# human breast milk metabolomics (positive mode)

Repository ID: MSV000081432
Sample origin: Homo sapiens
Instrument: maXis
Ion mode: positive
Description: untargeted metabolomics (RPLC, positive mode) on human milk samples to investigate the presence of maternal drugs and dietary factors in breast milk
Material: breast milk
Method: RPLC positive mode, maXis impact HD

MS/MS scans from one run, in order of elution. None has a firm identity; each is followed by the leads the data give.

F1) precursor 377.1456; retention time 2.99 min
{73.9461, 5}|{91.0465, 4}|{99.0466, 4}|{116.0017, 5}|{157.0589, 6}|{170.0695, 4}|{171.8401, 4}|{172.0881, 29} C10H10N3+|{173.0891, 8}|{174.1093, 5}|{174.9681, 4}|{179.1259, 4}|{190.1017, 9}|{198.0667, 8} C11H8N3O+|{200.0030, 4}|{200.1239, 4}|{216.0781, 20} C11H10N3O2+|{217.0816, 7}|{224.1296, 4} C12H18NO3+|{225.0845, 4} C5H13N4O6+|{226.0084, 5} C7H4N3O6+|{227.0076, 5}|{228.1231, 4}|{238.9028, 5}|{243.0887, 100}|{244.0899, 22}|{245.0840, 4} C15H9N4+|{255.9760, 5}|{271.0928, 4} C11H15N2O6+|{291.9411, 4}|{297.0943, 4}|{319.1620, 4}|{328.8728, 4}|{348.0557, 4}|{359.1350, 4}|{377.1467, 24} C17H21N4O6+ precursor.
Result: Tentatively Riboflavin, Cc1cc2nc3c(=O)[nH]c(=O)nc-3n(CC(O)C(O)C(O)CO)c2cc1C (C17H20N4O6, [M+H]+). Likely class: Pteridines and derivatives.
Candidates for C17H20N4O6 [M+H]+, with the chance of each: Riboflavin, Cc1cc2nc3c(=O)[nH]c(=O)nc-3n(CC(O)C(O)C(O)CO)c2cc1C: 58%; Cc1ccc2c(nc3c(=O)[nH]c(=O)nc-3n2CC(O)C(O)C(O)CO)c1C: 10%; other: 32%

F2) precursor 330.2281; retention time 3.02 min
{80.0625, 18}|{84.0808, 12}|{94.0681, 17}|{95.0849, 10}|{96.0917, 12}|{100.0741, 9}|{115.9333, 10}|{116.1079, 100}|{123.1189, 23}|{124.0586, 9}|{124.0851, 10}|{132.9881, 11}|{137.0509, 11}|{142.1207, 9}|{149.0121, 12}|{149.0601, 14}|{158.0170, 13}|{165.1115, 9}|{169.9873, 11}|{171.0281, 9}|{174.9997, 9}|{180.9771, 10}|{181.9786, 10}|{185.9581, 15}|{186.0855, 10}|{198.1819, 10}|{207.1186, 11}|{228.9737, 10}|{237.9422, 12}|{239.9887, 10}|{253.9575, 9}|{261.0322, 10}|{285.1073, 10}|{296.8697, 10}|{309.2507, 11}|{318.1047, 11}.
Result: Ion formula C17H32NO5+; adduct and structure open. This scan alone may not settle the call. Some main peaks are unassigned, so the spectrum may be mixed.

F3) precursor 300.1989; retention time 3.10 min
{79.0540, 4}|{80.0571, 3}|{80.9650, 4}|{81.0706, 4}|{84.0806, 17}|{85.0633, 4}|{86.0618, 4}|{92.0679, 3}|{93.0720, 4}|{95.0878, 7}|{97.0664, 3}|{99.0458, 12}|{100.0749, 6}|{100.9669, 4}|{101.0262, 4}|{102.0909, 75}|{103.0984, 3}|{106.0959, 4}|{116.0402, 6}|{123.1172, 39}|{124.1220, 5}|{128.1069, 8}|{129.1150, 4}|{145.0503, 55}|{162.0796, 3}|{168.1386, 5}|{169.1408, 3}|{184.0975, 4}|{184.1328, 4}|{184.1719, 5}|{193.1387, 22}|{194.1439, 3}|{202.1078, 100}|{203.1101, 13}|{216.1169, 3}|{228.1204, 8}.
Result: Likely magnesium adduct ion: MgC12H31NO4Na+.

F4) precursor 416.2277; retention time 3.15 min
{84.0794, 4}|{95.0849, 3}|{99.0436, 3}|{101.0251, 4}|{102.0203, 2}|{102.0909, 5} C5H12NO+|{115.0401, 11} C5H7O3+|{123.1162, 20} C9H15+|{124.1211, 3}|{126.0614, 2}|{133.0555, 2}|{144.0614, 2}|{145.0503, 47} C6H9O4+|{146.0532, 8}|{160.0623, 3}|{162.0753, 3}|{163.0853, 2}|{199.1521, 2}|{202.1078, 100} C9H16NO4+|{203.1098, 14}|{228.1230, 9} C11H18NO4+|{239.1272, 2}|{276.2919, 2}|{284.1989, 2}|{416.2285, 14} C20H34NO8+ precursor.
Result: C20H34NO8+; most likely C20H33NO8 as [M+H]+. No structure assigned.
Candidates for C20H33NO8 [M+H]+, with the chance of each: COC(=O)CCC(=O)OC1CC(C)(C)N(CCOC(=O)CCC(=O)O)C(C)(C)C1 (in silico): 18%; other: 82%

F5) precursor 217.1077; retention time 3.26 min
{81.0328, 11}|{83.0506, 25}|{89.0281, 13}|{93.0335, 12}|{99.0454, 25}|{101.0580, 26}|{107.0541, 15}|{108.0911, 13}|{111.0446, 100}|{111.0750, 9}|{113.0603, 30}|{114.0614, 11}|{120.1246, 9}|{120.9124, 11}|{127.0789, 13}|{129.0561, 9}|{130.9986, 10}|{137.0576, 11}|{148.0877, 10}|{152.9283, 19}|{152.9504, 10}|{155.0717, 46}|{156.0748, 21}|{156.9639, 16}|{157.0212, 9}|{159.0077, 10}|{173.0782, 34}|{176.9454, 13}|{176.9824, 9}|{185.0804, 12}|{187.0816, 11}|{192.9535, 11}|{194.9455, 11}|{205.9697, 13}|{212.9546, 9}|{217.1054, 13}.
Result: Ion formula C10H17O5+; adduct and structure open. Another ion of the same compound would help confirm this.

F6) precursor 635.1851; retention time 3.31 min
{84.0488, 11}|{91.0436, 11}|{93.0585, 11}|{94.0699, 11}|{98.0363, 10}|{106.0672, 10} C4H12NS+|{108.0462, 31}|{109.0517, 16} C4H5N4+|{124.0408, 10} C6H6NO2+|{127.0375, 26}|{134.0578, 10}|{136.0983, 10} C5H14NO3+|{151.0635, 13}|{156.0124, 24} C6H6NO2S+|{156.0764, 45} C6H10N3O2+|{163.0579, 16} C10H11S+|{180.0609, 10}|{192.0850, 11} C11H14NS+|{218.0202, 21}|{223.2287, 11}|{231.1020, 17} C14H15O3+|{245.1120, 11}|{311.0803, 100}|{312.0790, 16}|{313.0826, 14}|{318.0664, 26}|{320.0681, 10}|{353.0927, 93}|{354.0972, 33}|{355.0892, 24}|{427.9515, 10}|{437.1114, 19}|{473.1311, 75}|{474.1327, 34}|{475.1251, 12}|{635.1858, 28} C24H35N4O14S+ precursor.
Result: Tentatively COc1cc(NS(=O)(=O)c2ccc(NC3OC(CO)C(OC4OC(CO)C(O)C(O)C4O)C(O)C3O)cc2)nc(OC)n1 or a related isomer (C24H34N4O14S, [M+H]+).
Candidates for C24H34N4O14S [M+H]+, with the chance of each: COc1cc(NS(=O)(=O)c2ccc(NC3OC(CO)C(OC4OC(CO)C(O)C(O)C4O)C(O)C3O)cc2)nc(OC)n1: 70%; other: 30%

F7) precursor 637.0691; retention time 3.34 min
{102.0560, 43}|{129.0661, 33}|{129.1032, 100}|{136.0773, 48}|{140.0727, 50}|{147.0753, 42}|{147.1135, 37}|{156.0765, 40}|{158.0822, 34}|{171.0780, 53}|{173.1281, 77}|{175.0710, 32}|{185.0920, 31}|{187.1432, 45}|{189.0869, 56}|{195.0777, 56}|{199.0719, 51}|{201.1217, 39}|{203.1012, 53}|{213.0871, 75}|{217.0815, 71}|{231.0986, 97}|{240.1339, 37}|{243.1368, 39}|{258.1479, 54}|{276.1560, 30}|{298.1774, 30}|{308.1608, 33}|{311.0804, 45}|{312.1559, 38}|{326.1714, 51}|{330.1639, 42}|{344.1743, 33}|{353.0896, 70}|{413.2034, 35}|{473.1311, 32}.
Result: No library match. Formula candidates: C18H27N2O19P2+ (score 0.18, explains 100%). Low-mass fragments fit 147.0753 C5H11N2O3+, 102.0560 C4H8NO2+.

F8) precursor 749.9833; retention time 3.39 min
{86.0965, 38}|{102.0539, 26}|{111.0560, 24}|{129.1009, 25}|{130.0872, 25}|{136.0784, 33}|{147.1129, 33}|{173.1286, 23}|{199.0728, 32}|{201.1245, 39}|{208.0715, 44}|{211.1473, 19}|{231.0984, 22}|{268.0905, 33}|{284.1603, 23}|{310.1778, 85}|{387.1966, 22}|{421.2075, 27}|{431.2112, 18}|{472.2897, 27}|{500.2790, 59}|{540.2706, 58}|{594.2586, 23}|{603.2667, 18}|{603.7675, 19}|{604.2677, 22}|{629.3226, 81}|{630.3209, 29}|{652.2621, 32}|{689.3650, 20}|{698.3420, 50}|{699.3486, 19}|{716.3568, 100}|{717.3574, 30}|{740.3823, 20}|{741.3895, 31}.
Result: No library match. No confident formula. Low-mass fragments fit 111.0560 C5H7N2O+, 102.0539 C4H8NO2+, 86.0965 C5H12N+.

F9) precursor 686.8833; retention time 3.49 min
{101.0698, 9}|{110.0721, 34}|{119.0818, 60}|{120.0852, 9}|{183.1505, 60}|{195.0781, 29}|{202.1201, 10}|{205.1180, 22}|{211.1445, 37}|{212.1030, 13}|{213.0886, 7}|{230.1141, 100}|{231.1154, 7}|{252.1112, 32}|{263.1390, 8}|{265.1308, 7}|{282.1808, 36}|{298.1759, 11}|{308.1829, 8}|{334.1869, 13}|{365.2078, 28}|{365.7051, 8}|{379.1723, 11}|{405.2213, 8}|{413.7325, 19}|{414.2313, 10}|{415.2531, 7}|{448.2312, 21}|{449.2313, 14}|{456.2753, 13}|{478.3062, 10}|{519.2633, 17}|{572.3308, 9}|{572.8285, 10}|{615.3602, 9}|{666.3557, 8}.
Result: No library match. No confident formula. Low-mass fragments fit 101.0698 C4H9N2O+.

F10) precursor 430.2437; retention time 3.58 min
{69.9304, 4}|{84.0799, 4} C5H10N+ tetrahydropyridinium (piperidine type)|{84.9607, 3}|{87.0420, 4}|{99.0450, 8} C5H7O2+|{102.0905, 16} C5H12NO+|{103.1054, 4}|{109.1022, 4}|{115.0395, 17} C5H7O3+|{115.0872, 3}|{123.1167, 29} C9H15+|{128.1131, 6}|{140.0717, 3}|{146.0029, 3}|{158.0806, 3}|{159.0658, 43} C7H11O4+|{159.1008, 4}|{160.0684, 6}|{161.0676, 3}|{166.1578, 3}|{176.0892, 6}|{216.1241, 100} C10H18NO4+|{217.1247, 7}|{218.1381, 3}|{226.9837, 3}|{242.1383, 7} C12H20NO4+|{249.0090, 3}|{298.1965, 4}|{300.9283, 4}|{306.9583, 3}|{336.9536, 3}|{340.8985, 4}|{359.9412, 3}|{368.1600, 3}|{394.8488, 4}|{430.2411, 9} C21H36NO8+ precursor.
Result: [M+H]+ of C21H35NO8, probably COC(=O)CCC(=O)OCCN1C(C)(C)CC(OC(=O)CCC(=O)OC)CC1(C)C.
Candidates for C21H35NO8 [M+H]+, with the chance of each: COC(=O)CCC(=O)OCCN1C(C)(C)CC(OC(=O)CCC(=O)OC)CC1(C)C: 75%; other: 25%

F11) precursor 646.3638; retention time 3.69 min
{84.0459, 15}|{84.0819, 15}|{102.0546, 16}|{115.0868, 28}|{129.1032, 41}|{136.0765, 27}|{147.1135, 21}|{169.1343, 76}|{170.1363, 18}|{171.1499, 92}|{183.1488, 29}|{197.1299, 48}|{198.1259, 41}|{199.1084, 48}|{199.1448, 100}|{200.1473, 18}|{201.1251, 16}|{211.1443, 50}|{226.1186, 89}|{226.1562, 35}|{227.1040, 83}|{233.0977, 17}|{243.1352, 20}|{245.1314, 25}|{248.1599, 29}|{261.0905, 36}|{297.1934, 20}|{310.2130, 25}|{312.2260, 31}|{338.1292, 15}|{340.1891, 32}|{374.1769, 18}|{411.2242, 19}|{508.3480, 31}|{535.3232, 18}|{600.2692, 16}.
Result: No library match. No confident formula. Low-mass fragments fit 115.0868 C5H11N2O+, 102.0546 C4H8NO2+, 84.0819 C5H10N+, 84.0459 C4H6NO+.

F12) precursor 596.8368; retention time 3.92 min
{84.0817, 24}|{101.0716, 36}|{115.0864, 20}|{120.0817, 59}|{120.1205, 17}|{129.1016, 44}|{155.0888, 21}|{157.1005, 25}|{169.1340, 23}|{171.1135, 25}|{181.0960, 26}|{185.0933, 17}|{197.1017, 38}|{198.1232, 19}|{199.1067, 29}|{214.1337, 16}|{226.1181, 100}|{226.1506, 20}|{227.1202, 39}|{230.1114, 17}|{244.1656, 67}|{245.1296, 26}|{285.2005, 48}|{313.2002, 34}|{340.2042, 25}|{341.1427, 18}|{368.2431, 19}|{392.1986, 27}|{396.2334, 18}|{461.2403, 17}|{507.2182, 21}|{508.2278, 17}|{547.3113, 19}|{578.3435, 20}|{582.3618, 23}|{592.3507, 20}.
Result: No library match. No confident formula. Low-mass fragments fit 120.0817 C8H10N+, 115.0864 C5H11N2O+, 101.0716 C4H9N2O+, 84.0817 C5H10N+.

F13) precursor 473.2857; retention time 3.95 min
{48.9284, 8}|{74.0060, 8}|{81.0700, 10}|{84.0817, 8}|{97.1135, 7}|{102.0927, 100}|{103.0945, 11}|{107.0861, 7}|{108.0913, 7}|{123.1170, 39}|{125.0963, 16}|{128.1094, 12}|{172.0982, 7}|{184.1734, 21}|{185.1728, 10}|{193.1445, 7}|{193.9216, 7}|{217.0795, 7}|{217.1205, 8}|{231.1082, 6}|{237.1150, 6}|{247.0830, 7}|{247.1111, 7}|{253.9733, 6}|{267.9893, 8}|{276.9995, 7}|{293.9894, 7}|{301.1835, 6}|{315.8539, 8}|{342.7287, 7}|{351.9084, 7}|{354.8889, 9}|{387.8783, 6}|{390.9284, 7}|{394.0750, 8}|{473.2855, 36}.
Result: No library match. No confident formula. Low-mass fragments fit 107.0861 C8H11+, 84.0817 C5H10N+.

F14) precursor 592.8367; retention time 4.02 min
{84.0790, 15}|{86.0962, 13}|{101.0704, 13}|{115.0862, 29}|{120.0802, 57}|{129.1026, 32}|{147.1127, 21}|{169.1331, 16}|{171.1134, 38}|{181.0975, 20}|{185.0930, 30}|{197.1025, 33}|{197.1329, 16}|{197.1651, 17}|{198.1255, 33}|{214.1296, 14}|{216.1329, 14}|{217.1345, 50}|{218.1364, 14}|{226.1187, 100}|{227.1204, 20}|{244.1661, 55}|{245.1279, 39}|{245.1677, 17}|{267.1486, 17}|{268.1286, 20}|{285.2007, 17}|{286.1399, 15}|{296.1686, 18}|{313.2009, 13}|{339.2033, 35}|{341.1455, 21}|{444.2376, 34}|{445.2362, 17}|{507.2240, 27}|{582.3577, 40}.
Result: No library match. No confident formula. Low-mass fragments fit 115.0862 C5H11N2O+, 101.0704 C4H9N2O+, 86.0962 C5H12N+.

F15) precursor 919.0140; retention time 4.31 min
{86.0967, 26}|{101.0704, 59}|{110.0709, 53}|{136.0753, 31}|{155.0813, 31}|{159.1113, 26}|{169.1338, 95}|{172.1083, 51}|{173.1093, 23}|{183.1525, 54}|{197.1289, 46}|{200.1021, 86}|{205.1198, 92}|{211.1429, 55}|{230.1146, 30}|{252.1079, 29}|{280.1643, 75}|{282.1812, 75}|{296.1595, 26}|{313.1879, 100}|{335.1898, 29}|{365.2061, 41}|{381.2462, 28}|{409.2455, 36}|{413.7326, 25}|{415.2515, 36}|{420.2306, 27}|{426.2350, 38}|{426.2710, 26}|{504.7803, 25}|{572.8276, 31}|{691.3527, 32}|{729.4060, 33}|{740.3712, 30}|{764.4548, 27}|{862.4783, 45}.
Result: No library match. No confident formula. Low-mass fragments fit 101.0704 C4H9N2O+, 86.0967 C5H12N+.

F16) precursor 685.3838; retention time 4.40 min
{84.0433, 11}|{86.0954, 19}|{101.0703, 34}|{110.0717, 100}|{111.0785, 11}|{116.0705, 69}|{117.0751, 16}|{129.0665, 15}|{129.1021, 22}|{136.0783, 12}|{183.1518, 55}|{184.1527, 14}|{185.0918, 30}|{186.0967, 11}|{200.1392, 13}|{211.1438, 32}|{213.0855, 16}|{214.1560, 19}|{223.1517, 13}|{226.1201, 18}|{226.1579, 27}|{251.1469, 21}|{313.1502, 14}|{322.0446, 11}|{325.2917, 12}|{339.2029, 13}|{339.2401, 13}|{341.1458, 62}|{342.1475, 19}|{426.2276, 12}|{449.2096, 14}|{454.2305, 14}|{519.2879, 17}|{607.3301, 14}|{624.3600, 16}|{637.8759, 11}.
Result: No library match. No confident formula. Low-mass fragments fit 116.0705 C5H10NO2+, 101.0703 C4H9N2O+, 86.0954 C5H12N+.
